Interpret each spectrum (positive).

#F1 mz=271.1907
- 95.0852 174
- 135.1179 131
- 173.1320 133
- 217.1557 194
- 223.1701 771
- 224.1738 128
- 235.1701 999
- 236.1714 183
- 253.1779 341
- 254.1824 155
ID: Best ion formula, uncertain: C15H27O4+. Another ion of the same compound would help confirm this. Elutes at 138 s.
Peak formulas, by exact mass: 235.1701 C15H23O2+ loss of 2 H2O; 223.1701 C14H23O2+ loss of CH4O2; 173.1320 C13H17+ loss of C2H10O4; 95.0852 C7H11+

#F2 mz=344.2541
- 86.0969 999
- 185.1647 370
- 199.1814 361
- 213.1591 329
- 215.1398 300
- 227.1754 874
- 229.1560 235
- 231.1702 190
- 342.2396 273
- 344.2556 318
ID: [M+H]+ of C17H33N3O4; a weak lead is Leu-Ile-Val, CCC(C)C(NC(=O)C(N)CC(C)C)C(=O)NC(C(=O)O)C(C)C or something close to it. Elutes at 144 s.
Peak formulas, by exact mass: 344.2556 precursor; 231.1702 C11H23N2O3+; 227.1754 C12H23N2O2+; 215.1398 C10H19N2O3+; 213.1591 C11H21N2O2+; 199.1814 C11H23N2O+; 185.1647 C10H21N2O+; 86.0969 C5H12N+

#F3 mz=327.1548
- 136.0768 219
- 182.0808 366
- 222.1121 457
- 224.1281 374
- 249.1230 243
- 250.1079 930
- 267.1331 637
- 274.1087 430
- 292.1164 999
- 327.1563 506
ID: Best ion formula, uncertain: C15H23N2O6+. Elutes at 147 s.
Peak formulas, by exact mass: 327.1563 precursor; 267.1331 C13H19N2O4+ loss of C2H4O2; 250.1079 C13H16NO4+ loss of C2H7NO2; 249.1230 C13H17N2O3+ loss of C2H6O3; 224.1281 C12H18NO3+; 222.1121 C12H16NO3+; 182.0808 C9H12NO3+

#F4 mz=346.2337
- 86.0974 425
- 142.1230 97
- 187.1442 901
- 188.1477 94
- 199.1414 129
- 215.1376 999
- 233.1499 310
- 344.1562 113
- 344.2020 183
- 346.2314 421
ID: Ion C16H32N3O5+, likely [M+H]+ of C16H31N3O5; structure open. This scan alone may not settle the call. Elutes at 142 s.
Peak formulas, by exact mass: 346.2314 precursor; 233.1499 C10H21N2O4+; 187.1442 C9H19N2O2+; 142.1230 C8H16NO+; 86.0974 C5H12N+

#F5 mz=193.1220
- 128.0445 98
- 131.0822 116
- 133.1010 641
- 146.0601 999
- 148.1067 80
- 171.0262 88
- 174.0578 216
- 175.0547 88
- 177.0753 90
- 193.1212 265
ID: Best ion formula, uncertain: C12H17O2+. Elutes at 132 s.

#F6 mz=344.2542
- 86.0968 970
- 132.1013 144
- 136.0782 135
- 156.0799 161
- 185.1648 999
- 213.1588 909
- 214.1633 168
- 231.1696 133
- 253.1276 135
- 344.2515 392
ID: Ion C17H34N3O4+, likely [M+H]+ of C17H33N3O4; structure open. Elutes at 156 s.
Peak formulas, by exact mass: 344.2515 precursor; 231.1696 C11H23N2O3+; 213.1588 C11H21N2O2+; 185.1648 C10H21N2O+; 156.0799 C11H10N+; 132.1013 C6H14NO2+; 86.0968 C5H12N+
Chance of each structure for C17H33N3O4 [M+H]+: 5% Leu-Val-Ile, CCC(C)C(NC(=O)C(NC(=O)C(N)CC(C)C)C(C)C)C(=O)O; 4% Val-Ile-Leu, CCC(C)C(NC(=O)C(N)C(C)C)C(=O)NC(CC(C)C)C(=O)O; 4% Ile-Val-Ile, CCC(C)C(N)C(=O)NC(C(=O)NC(C(=O)O)C(C)CC)C(C)C; 3% Ile-Val-Leu, CCC(C)C(N)C(=O)NC(C(=O)NC(CC(C)C)C(=O)O)C(C)C; 3% Leu-Val-Leu, CC(C)CC(N)C(=O)NC(C(=O)NC(CC(C)C)C(=O)O)C(C)C; 81% other

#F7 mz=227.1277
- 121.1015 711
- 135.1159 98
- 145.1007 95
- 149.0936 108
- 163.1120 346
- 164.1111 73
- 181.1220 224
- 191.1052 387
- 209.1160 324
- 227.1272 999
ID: Ion C12H19O4+, likely [M+H]+ of C12H18O4; structure open. This scan alone may not settle the call. Elutes at 139 s.
Peak formulas, by exact mass: 227.1272 precursor; 181.1220 C11H17O2+ loss of CH2O2; 163.1120 C11H15O+ loss of CH2O2 + H2O; 145.1007 C11H13+ loss of CH6O4; 135.1159 C10H15+ loss of C2H4O4; 121.1015 C9H13+

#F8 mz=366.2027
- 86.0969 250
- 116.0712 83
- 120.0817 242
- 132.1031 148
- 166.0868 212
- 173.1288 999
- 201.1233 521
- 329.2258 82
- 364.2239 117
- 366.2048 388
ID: Ion C18H28N3O5+, likely [M+H]+ of C18H27N3O5; structure open. Elutes at 157 s.
Peak formulas, by exact mass: 366.2048 precursor; 201.1233 C9H17N2O3+; 173.1288 C8H17N2O2+; 166.0868 C9H12NO2+; 120.0817 C8H10N+; 116.0712 C5H10NO2+; 86.0969 C5H12N+
Chance of each structure for C18H27N3O5 [M+H]+: 21% Ser-Leu-Phe, CC(C)CC(NC(=O)C(N)CO)C(=O)NC(Cc1ccccc1)C(=O)O; 11% Ser-Ile-Phe, CCC(C)C(NC(=O)C(N)CO)C(=O)NC(Cc1ccccc1)C(=O)O; 10% Leu-Ser-Phe, CC(C)CC(N)C(=O)NC(CO)C(=O)NC(Cc1ccccc1)C(=O)O; 3% Thr-Val-Phe, CC(C)C(NC(=O)C(N)C(C)O)C(=O)NC(Cc1ccccc1)C(=O)O; 55% other

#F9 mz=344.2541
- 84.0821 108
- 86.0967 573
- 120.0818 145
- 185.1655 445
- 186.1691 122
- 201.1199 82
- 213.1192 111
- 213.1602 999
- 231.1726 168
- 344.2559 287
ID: Ion C17H34N3O4+, likely [M+H]+ of C17H33N3O4; structure open. This scan alone may not settle the call. Elutes at 155 s.
Peak formulas, by exact mass: 344.2559 precursor; 231.1726 C14H21N3+•; 213.1602 C11H21N2O2+; 185.1655 C10H21N2O+; 86.0967 C5H12N+
Chance of each structure for C17H33N3O4 [M+H]+: 4% Leu-Val-Ile, CCC(C)C(NC(=O)C(NC(=O)C(N)CC(C)C)C(C)C)C(=O)O; 3% Val-Ile-Leu, CCC(C)C(NC(=O)C(N)C(C)C)C(=O)NC(CC(C)C)C(=O)O; 3% Ile-Val-Ile, CCC(C)C(N)C(=O)NC(C(=O)NC(C(=O)O)C(C)CC)C(C)C; 3% Ile-Val-Leu, CCC(C)C(N)C(=O)NC(C(=O)NC(CC(C)C)C(=O)O)C(C)C; 3% Leu-Val-Leu, CC(C)CC(N)C(=O)NC(C(=O)NC(CC(C)C)C(=O)O)C(C)C; 84% other

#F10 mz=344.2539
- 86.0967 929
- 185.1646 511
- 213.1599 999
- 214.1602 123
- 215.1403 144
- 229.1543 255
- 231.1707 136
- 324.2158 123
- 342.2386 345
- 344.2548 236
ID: [M+H]+ of C17H33N3O4; a weak lead is Ile-Val-Leu, CCC(C)C(N)C(=O)NC(C(=O)NC(CC(C)C)C(=O)O)C(C)C or something close to it. Likely class: Polypeptides. Elutes at 148 s.
Peak formulas, by exact mass: 344.2548 precursor; 231.1707 C11H23N2O3+; 229.1543 C11H21N2O3+; 213.1599 C11H21N2O2+; 185.1646 C10H21N2O+; 86.0967 C5H12N+

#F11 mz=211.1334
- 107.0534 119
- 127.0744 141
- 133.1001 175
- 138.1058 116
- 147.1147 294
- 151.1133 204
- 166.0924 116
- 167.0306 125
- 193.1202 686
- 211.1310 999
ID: Neutral losses: C2H4O2 to 151.1133. Elutes at 144 s.

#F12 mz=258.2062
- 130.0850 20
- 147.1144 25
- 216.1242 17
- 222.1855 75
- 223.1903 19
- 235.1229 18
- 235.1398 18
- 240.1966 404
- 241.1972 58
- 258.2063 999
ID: Best ion formula, uncertain: C14H28NO3+. This scan alone may not settle the call. Elutes at 137 s.
Peak formulas, by exact mass: 258.2063 precursor; 240.1966 C14H26NO2+ loss of H2O; 222.1855 C14H24NO+ loss of 2 H2O

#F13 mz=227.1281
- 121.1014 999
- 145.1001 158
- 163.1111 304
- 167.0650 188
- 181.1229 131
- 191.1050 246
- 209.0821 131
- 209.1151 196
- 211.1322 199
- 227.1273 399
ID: The ion is C12H19O4+. Elutes at 145 s.

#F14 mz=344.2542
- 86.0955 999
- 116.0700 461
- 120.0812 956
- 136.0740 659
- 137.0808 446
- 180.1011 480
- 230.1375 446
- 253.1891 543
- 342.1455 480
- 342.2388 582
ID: Best ion formula, uncertain: C17H34N3O4+. This scan alone may not settle the call. Elutes at 158 s.

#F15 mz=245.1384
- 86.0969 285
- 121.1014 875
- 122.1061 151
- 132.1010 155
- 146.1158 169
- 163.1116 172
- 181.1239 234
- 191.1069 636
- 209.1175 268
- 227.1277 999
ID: Neutral losses: H2O to 227.1277, 2 H2O to 209.1175, 3 H2O to 191.1069. Small ions: 121.1014 C9H13+, 86.0969 C5H12N+. Elutes at 141 s.

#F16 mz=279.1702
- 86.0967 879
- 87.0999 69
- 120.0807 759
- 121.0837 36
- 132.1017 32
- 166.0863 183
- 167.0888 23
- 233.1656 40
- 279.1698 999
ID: [M+H]+ of C15H22N2O3; a weak lead is H-Leu-Phe-OH, CC(C)CC(N)C(=O)NC(Cc1ccccc1)C(=O)O or something close to it. Elutes at 141 s.
Peak formulas, by exact mass: 279.1698 precursor; 233.1656 C14H21N2O+ loss of CH2O2; 166.0863 C9H12NO2+; 120.0807 C8H10N+; 86.0967 C5H12N+
Chance of each structure for C15H22N2O3 [M+H]+: 53% H-Leu-Phe-OH, CC(C)CC(N)C(=O)NC(Cc1ccccc1)C(=O)O; 6% H-Ile-Phe, CCC(C)C(N)C(=O)NC(Cc1ccccc1)C(=O)O; 41% other

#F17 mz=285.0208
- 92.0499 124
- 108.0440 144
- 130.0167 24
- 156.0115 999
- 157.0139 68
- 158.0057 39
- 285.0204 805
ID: Tentatively Sulfachloropyridazine, Nc1ccc(S(=O)(=O)Nc2ccc(Cl)nn2)cc1 (C10H9ClN4O2S, [M+H]+). Likely class: Benzene and substituted derivatives. Elutes at 151 s.
Peak formulas, by exact mass: 285.0204 precursor; 156.0115 C6H6NO2S+; 108.0440 C6H6NO+; 92.0499 C6H6N+
Chance of each structure for C10H9ClN4O2S [M+H]+: 65% Sulfachloropyridazine, Nc1ccc(S(=O)(=O)Nc2ccc(Cl)nn2)cc1; 4% Sulfaclozine, Nc1ccc(S(=O)(=O)Nc2cncc(Cl)n2)cc1; 31% other

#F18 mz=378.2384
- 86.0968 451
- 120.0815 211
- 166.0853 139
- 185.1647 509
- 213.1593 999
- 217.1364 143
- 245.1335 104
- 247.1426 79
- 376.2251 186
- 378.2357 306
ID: [M+H]+ of C20H31N3O4; a weak lead is Val-Leu-Phe, CC(C)CC(NC(=O)C(N)C(C)C)C(=O)NC(Cc1ccccc1)C(=O)O or something close to it. Elutes at 159 s.
Peak formulas, by exact mass: 378.2357 precursor; 213.1593 C11H21N2O2+; 185.1647 C10H21N2O+; 166.0853 C9H12NO2+; 120.0815 C8H10N+; 86.0968 C5H12N+
Chance of each structure for C20H31N3O4 [M+H]+: 15% Leu-Val-Phe, CC(C)CC(N)C(=O)NC(C(=O)NC(Cc1ccccc1)C(=O)O)C(C)C; 8% Ile-Val-Phe, CCC(C)C(N)C(=O)NC(C(=O)NC(Cc1ccccc1)C(=O)O)C(C)C; 5% Val-Ile-Phe, CCC(C)C(NC(=O)C(N)C(C)C)C(=O)NC(Cc1ccccc1)C(=O)O; 4% Val-Leu-Phe, CC(C)CC(NC(=O)C(N)C(C)C)C(=O)NC(Cc1ccccc1)C(=O)O; 68% other

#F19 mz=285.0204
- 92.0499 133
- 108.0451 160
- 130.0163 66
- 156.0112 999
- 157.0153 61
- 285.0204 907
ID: Tentatively Sulfachloropyridazine, Nc1ccc(S(=O)(=O)Nc2ccc(Cl)nn2)cc1 (C10H9ClN4O2S, [M+H]+). Elutes at 149 s.
Peak formulas, by exact mass: 285.0204 precursor; 156.0112 C6H6NO2S+; 130.0163 C4H5ClN3+; 108.0451 C6H6NO+; 92.0499 C6H6N+
Chance of each structure for C10H9ClN4O2S [M+H]+: 65% Sulfachloropyridazine, Nc1ccc(S(=O)(=O)Nc2ccc(Cl)nn2)cc1; 4% Sulfaclozine, Nc1ccc(S(=O)(=O)Nc2cncc(Cl)n2)cc1; 31% other

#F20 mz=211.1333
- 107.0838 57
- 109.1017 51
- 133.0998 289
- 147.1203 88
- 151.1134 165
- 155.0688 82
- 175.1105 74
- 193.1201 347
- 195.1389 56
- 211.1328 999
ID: Best ion formula, uncertain: C12H19O3+. Elutes at 143 s.

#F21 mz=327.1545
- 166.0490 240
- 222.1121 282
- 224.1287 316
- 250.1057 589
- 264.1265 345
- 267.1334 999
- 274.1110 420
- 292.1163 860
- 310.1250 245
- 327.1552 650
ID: The ion is C15H23N2O6+. This scan alone may not settle the call. Elutes at 150 s.

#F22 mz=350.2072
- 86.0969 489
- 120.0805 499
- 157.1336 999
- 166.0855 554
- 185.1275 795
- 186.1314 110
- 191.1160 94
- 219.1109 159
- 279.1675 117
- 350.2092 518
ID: [M+H]+ of C18H27N3O4; a weak lead is Ala-Leu-Phe, CC(C)CC(NC(=O)C(C)N)C(=O)NC(Cc1ccccc1)C(=O)O or something close to it. Elutes at 159 s.
Peak formulas, by exact mass: 350.2092 precursor; 185.1275 C9H17N2O2+; 166.0855 C9H12NO2+; 157.1336 C8H17N2O+; 120.0805 C8H10N+; 86.0969 C5H12N+
Chance of each structure for C18H27N3O4 [M+H]+: 40% Ala-Leu-Phe, CC(C)CC(NC(=O)C(C)N)C(=O)NC(Cc1ccccc1)C(=O)O; 4% Ala-Ile-Phe, CCC(C)C(NC(=O)C(C)N)C(=O)NC(Cc1ccccc1)C(=O)O; 3% Ala-Phe-Leu, CC(C)CC(NC(=O)C(Cc1ccccc1)NC(=O)C(C)N)C(=O)O; 53% other

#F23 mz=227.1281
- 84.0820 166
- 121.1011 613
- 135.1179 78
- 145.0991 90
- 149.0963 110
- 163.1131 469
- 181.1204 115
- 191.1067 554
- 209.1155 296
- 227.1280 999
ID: Neutral losses: 2 H2O to 191.1067, CH2O2 + H2O to 163.1131. Small ions: 149.0963 C10H13O+, 121.1011 C9H13+. Elutes at 141 s.

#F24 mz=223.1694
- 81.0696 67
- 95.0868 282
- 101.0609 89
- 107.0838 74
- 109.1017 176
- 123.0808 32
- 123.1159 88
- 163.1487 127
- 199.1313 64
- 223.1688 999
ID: The ion is C14H23O2+. Elutes at 136 s.

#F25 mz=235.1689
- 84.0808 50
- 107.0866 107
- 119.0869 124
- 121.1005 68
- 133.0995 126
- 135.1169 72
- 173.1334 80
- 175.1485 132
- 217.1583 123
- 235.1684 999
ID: Neutral losses: H2O to 217.1583, C2H4O2 to 175.1485. Small ions: 135.1169 C10H15+, 84.0808 C5H10N+. Elutes at 136 s.

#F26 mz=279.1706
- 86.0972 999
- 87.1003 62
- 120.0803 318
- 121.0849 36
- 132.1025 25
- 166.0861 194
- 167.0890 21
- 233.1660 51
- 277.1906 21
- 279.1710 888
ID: [M+H]+ of C15H22N2O3; a weak lead is H-Leu-Phe-OH, CC(C)CC(N)C(=O)NC(Cc1ccccc1)C(=O)O or something close to it. Likely class: Carboxylic acids and derivatives. Elutes at 143 s.
Peak formulas, by exact mass: 279.1710 precursor; 166.0861 C9H12NO2+; 120.0803 C8H10N+; 86.0972 C5H12N+
Chance of each structure for C15H22N2O3 [M+H]+: 52% H-Leu-Phe-OH, CC(C)CC(N)C(=O)NC(Cc1ccccc1)C(=O)O; 6% H-Ile-Phe, CCC(C)C(N)C(=O)NC(Cc1ccccc1)C(=O)O; 42% other

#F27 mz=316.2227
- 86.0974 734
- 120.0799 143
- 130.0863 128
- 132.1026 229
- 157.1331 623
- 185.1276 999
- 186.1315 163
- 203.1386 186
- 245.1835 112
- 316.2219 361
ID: Ion C15H30N3O4+, likely [M+H]+ of C15H29N3O4; structure open. This scan alone may not settle the call. Elutes at 142 s.
Peak formulas, by exact mass: 316.2219 precursor; 203.1386 C9H19N2O3+; 185.1276 C9H17N2O2+; 157.1331 C8H17N2O+; 132.1026 C6H14NO2+; 130.0863 C6H12NO2+; 120.0799 C8H10N+; 86.0974 C5H12N+

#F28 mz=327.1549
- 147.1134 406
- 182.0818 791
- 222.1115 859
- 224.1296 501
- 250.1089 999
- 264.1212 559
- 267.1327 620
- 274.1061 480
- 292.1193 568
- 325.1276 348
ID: Best ion formula, uncertain: C15H23N2O6+. Elutes at 148 s.

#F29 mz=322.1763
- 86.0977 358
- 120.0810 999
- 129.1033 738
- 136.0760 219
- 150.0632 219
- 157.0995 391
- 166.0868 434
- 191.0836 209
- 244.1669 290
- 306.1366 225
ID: Small ions: 166.0868 C9H12NO2+, 136.0760 C8H10NO+, 120.0810 C8H10N+. Elutes at 132 s.

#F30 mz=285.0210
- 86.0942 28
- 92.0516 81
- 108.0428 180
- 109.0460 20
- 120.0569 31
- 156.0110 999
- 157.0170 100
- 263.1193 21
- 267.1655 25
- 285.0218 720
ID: Tentatively Sulfachloropyridazine, Nc1ccc(S(=O)(=O)Nc2ccc(Cl)nn2)cc1 (C10H9ClN4O2S, [M+H]+). Elutes at 148 s.
Peak formulas, by exact mass: 285.0218 precursor; 156.0110 C6H6NO2S+; 108.0428 C4H4N4+•
Chance of each structure for C10H9ClN4O2S [M+H]+: 64% Sulfachloropyridazine, Nc1ccc(S(=O)(=O)Nc2ccc(Cl)nn2)cc1; 4% Sulfaclozine, Nc1ccc(S(=O)(=O)Nc2cncc(Cl)n2)cc1; 32% other

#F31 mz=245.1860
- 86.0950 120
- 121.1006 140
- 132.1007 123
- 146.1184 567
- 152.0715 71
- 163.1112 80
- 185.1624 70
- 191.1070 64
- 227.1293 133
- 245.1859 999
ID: Best ion formula, uncertain: C12H25N2O3+. This spectrum alone may not be enough to confirm it. Elutes at 142 s.
Peak formulas, by exact mass: 245.1859 precursor; 163.1112 C11H15O+ loss of CH10N2O2; 146.1184 C7H16NO2+ loss of C5H9NO; 121.1006 C9H13+
Chance of each structure for C12H24N2O3 [M+H]+: 21% Leucylleucine, CC(C)CC(N)C(=O)NC(CC(C)C)C(=O)O; 3% H-Leu-Ile-OH, CCC(C)C(NC(=O)C(N)CC(C)C)C(=O)O; 76% other

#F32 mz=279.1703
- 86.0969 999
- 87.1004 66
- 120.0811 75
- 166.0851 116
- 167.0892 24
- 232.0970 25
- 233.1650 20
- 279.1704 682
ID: [M+H]+ of C15H22N2O3; a weak lead is H-Leu-Phe-OH, CC(C)CC(N)C(=O)NC(Cc1ccccc1)C(=O)O or something close to it. Likely class: Carboxylic acids and derivatives. Elutes at 134 s.
Peak formulas, by exact mass: 279.1704 precursor; 120.0811 C8H10N+; 86.0969 C5H12N+
Chance of each structure for C15H22N2O3 [M+H]+: 52% H-Leu-Phe-OH, CC(C)CC(N)C(=O)NC(Cc1ccccc1)C(=O)O; 6% H-Ile-Phe, CCC(C)C(N)C(=O)NC(Cc1ccccc1)C(=O)O; 42% other

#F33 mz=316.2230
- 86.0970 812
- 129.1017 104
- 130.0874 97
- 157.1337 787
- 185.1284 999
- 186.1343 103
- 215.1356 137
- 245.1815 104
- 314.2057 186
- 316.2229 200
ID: Ion C15H30N3O4+, likely [M+H]+ of C15H29N3O4; structure open. This scan alone may not settle the call. Elutes at 137 s.
Peak formulas, by exact mass: 316.2229 precursor; 185.1284 C9H17N2O2+; 157.1337 C8H17N2O+; 129.1017 C6H13N2O+; 86.0970 C5H12N+
Chance of each structure for C15H29N3O4 [M+H]+: 15% Leu-Ala-Leu, CC(C)CC(N)C(=O)NC(C)C(=O)NC(CC(C)C)C(=O)O; 6% Ile-Ala-Ile, CCC(C)C(N)C(=O)NC(C)C(=O)NC(C(=O)O)C(C)CC; 5% Ala-Leu-Leu, CC(C)CC(NC(=O)C(CC(C)C)NC(=O)C(C)N)C(=O)O; 5% Ala-Ile-Ile, CCC(C)C(NC(=O)C(NC(=O)C(C)N)C(C)CC)C(=O)O; 4% Ile-Ala-Leu, CCC(C)C(N)C(=O)NC(C)C(=O)NC(CC(C)C)C(=O)O; 65% other

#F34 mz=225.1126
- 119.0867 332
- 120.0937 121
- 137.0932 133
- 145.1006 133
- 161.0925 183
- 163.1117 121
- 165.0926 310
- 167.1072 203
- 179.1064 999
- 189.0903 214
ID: Ion C12H17O4+, likely [M+H]+ of C12H16O4; structure open. This scan alone may not settle the call. Elutes at 144 s.
Peak formulas, by exact mass: 189.0903 C12H13O2+ loss of 2 H2O; 179.1064 C11H15O2+ loss of CH2O2; 167.1072 C10H15O2+ loss of C2H2O2; 163.1117 C11H15O+ loss of CH2O3; 145.1006 C11H13+ loss of CH4O4; 120.0937 C9H12+•

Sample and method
Sample origin: Mus musculus
MS platform: maXis
This injection: material: cecum; treatment: poly I:C, no Streptococcus
Title: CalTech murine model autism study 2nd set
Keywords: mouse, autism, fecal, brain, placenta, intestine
